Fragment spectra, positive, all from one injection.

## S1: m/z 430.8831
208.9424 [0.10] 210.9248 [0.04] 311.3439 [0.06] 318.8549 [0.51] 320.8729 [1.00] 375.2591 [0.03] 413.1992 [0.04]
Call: Reads as inorganic or metal-containing ion. RT 2464 s.

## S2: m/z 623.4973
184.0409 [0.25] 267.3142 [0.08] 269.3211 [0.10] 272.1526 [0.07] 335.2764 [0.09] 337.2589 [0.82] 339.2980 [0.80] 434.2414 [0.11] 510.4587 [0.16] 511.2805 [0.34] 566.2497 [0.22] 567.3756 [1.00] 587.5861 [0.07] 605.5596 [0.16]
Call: Tentative composition C39H68NaO4+. Another ion of the same compound would help confirm this. Much of the strong signal is not assigned to this ion. RT 2485 s.

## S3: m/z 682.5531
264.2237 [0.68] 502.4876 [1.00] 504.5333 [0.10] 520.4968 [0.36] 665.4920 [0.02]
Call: Reads as inorganic or metal-containing ion. This scan alone may not settle the call. RT 2505 s.

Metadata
Organism: Homo sapiens
Instrument: LTQ Orbitrap Velos
Study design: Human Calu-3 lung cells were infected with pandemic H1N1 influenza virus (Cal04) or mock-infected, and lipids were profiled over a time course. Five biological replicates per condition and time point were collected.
Sample metadata: extract: MPLEx chloroform/methanol, organic phase (lipids); method: lipidomics LC-MS/MS, positive mode, C18 column, LTQ Orbitrap Velos; treatment: mock infection; time: 24 h; strain: Calu-3; material: cultured lung cells, lipid extract
Study: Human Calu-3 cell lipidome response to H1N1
Keywords: omics, lipidomics, H7N9
